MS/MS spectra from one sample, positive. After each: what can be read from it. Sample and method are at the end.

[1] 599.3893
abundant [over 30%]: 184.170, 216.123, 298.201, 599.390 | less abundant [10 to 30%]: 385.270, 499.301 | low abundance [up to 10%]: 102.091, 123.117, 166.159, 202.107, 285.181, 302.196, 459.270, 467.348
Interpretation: Low-mass fragments fit 166.159 C11H20N+, 123.117 C9H15+. Formula candidates: C31H55N2O9+ 0.18. Eluted at 4.5 min.

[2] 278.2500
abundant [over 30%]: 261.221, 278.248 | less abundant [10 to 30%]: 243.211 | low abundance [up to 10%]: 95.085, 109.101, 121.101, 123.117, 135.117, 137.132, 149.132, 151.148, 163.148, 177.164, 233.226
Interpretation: Best ion formula, uncertain: C18H32NO+. Eluted at 5.0 min.
Fragment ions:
  95.085 C7H11+
  109.101 C8H13+
  121.101 C9H13+
  123.117 C9H15+
  135.117 C10H15+
  137.132 C10H17+
  149.132 C11H17+
  151.148 C11H19+
  163.148 C12H19+
  177.164 C13H21+
  233.226 C17H29+ loss of CH3NO
  243.211 C18H27+ loss of H2O + NH3
  261.221 C18H29O+ loss of NH3
  278.248 C18H32NO+ precursor

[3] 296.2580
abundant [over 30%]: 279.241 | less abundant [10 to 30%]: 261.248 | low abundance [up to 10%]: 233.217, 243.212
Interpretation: The ion is C18H34NO2+. A better scan would help confirm this. Some main peaks are unassigned, so the spectrum may be mixed. Eluted at 5.0 min.

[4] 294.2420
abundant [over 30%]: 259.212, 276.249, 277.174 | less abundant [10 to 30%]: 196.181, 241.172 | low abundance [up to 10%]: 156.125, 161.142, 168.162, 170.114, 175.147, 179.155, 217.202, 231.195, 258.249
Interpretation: The ion is C18H32NO2+. A better scan would help confirm this. Some main peaks are unassigned, so the spectrum may be mixed. Eluted at 5.1 min.

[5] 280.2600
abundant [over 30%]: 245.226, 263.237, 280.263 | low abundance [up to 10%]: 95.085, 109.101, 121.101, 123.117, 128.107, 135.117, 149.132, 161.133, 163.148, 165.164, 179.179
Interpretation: Best ion formula, uncertain: C18H34NO+. Eluted at 5.4 min.
Fragment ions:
  95.085 C7H11+
  109.101 C8H13+
  121.101 C9H13+
  123.117 C9H15+
  128.107 C7H14NO+
  135.117 C10H15+
  149.132 C11H17+
  163.148 C12H19+
  165.164 C12H21+
  179.179 C13H23+
  245.226 C18H29+ loss of H2O + NH3
  263.237 C18H31O+ loss of NH3
  280.263 C18H34NO+ precursor

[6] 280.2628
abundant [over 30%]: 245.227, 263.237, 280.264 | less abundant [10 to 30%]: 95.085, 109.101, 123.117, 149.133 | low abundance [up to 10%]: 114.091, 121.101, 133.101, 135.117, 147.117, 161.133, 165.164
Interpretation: Probably FA 18:2 amide, C18H33NO, as [M+H]+. Eluted at 6.0 min.
Fragment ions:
  95.085 C7H11+
  109.101 C8H13+
  114.091 C6H12NO+
  121.101 C9H13+
  123.117 C9H15+
  133.101 C10H13+
  135.117 C10H15+
  147.117 C11H15+
  149.133 C11H17+
  165.164 C12H21+
  245.227 C18H29+ loss of H2O + NH3
  263.237 C18H31O+ loss of NH3
  280.264 C18H34NO+ precursor

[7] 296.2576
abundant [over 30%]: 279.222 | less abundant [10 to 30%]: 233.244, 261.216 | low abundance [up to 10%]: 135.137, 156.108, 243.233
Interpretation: The ion is C18H34NO2+. A better scan would help confirm this. Eluted at 6.2 min.

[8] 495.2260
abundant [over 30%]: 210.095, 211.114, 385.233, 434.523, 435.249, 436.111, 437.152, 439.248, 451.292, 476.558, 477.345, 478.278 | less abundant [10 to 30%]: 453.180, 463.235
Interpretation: Neutral losses: C3H6 to 453.180. Eluted at 7.1 min.

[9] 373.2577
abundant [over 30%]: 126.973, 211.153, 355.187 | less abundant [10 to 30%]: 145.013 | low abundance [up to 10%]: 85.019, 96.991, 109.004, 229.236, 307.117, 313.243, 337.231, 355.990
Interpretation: The ion is C20H37O6+. A better scan would help confirm this. Some main peaks are unassigned, so the spectrum may be mixed. Eluted at 7.2 min.

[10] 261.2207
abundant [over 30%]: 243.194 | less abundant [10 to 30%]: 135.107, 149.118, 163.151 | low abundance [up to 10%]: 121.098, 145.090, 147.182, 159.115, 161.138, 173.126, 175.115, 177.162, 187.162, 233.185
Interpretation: Best ion formula, uncertain: C18H29O+. Another ion of the same compound would help confirm this. Some main peaks are unassigned, so the spectrum may be mixed. Eluted at 7.4 min.

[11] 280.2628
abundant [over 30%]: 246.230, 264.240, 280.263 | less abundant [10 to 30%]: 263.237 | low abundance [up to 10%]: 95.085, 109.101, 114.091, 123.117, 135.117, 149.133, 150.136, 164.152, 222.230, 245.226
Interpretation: Best ion formula, uncertain: C18H34NO+. Eluted at 8.2 min.

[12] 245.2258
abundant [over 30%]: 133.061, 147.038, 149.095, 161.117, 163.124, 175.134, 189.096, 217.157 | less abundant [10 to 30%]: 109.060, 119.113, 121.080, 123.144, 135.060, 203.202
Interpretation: The ion is C18H29+. Another ion of the same compound would help confirm this. Some main peaks are unassigned, so the spectrum may be mixed. Eluted at 8.4 min.

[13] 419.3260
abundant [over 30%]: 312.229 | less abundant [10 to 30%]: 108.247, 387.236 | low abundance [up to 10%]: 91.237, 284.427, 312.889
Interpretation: The ion is C25H43N2O3+. A better scan would help confirm this. Some main peaks are unassigned, so the spectrum may be mixed. Eluted at 8.5 min.

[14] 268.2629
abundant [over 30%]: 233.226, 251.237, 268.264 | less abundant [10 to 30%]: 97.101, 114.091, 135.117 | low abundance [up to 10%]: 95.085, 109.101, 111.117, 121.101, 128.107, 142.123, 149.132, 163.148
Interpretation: Probably FA 17:1 amide, C17H33NO, as [M+H]+. Eluted at 8.7 min.
Fragment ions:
  95.085 C7H11+
  97.101 C7H13+
  109.101 C8H13+
  111.117 C8H15+
  114.091 C6H12NO+
  121.101 C9H13+
  128.107 C7H14NO+
  135.117 C10H15+
  142.123 C8H16NO+
  233.226 C17H29+ loss of H2O + NH3
  251.237 C17H31O+ loss of NH3
  268.264 C17H34NO+ precursor

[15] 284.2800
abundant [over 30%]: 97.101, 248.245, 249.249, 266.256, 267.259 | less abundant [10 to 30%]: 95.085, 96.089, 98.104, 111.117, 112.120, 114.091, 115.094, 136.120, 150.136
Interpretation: Unknown. Eluted at 9.6 min.

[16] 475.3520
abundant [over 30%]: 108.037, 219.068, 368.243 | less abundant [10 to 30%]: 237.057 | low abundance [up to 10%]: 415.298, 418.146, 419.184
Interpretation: The ion is C28H47N2O4+. A better scan would help confirm this. Eluted at 10.5 min.

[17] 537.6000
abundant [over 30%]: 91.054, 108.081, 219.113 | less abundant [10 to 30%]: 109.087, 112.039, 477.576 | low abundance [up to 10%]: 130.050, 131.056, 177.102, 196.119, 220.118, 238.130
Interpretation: Low-mass fragments fit 112.039 C5H6NO2+, 108.081 C7H10N+, 91.054 C7H7+. Eluted at 12.5 min.

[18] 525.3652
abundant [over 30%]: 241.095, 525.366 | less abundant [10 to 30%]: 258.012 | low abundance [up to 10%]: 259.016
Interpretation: C30H50N2NaO4+; most likely C30H50N2O4 as [M+Na]+. No structure assigned. Another ion of the same compound would help confirm this. Eluted at 12.8 min.
Fragment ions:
  241.095 C12H14N2NaO2+
  525.366 C30H50N2NaO4+ precursor

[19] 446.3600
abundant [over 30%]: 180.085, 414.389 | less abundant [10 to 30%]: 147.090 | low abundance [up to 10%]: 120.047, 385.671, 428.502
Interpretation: The ion is C28H48NO3+. A better scan would help confirm this. Some main peaks are unassigned, so the spectrum may be mixed. Eluted at 13.6 min.

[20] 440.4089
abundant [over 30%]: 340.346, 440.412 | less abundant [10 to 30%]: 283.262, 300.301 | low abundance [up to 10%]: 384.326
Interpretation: The ion is C27H54NO3+. A better scan would help confirm this. Some main peaks are unassigned, so the spectrum may be mixed. Eluted at 15.4 min.

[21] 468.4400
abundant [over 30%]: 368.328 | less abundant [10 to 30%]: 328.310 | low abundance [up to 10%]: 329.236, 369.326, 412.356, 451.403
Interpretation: Best ion formula, uncertain: C29H58NO3+. A better scan would help confirm this. Eluted at 18.1 min.

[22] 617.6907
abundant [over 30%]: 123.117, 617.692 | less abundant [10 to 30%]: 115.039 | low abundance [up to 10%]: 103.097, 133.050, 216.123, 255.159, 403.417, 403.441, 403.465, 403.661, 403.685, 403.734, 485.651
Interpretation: Low-mass fragments fit 123.117 C9H15+, 115.039 C5H7O3+, 103.097 C3H11N4+. Eluted at 18.9 min.

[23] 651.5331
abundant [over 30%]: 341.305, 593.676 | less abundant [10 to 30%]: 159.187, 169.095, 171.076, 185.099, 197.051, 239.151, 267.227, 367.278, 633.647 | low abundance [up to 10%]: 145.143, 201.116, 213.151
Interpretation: The ion is C43H71O4+. A better scan would help confirm this. Eluted at 24.0 min.

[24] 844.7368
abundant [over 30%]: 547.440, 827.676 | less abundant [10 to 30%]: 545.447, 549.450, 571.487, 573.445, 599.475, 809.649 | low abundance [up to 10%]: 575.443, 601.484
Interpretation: Best ion formula, uncertain: C53H98NO6+. Some main peaks are unassigned, so the spectrum may be mixed. Eluted at 26.7 min.

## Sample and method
MS platform: LTQ Velos ETD
Run type: pooled QC
Method: lipidomics LC-MS/MS positive mode
Data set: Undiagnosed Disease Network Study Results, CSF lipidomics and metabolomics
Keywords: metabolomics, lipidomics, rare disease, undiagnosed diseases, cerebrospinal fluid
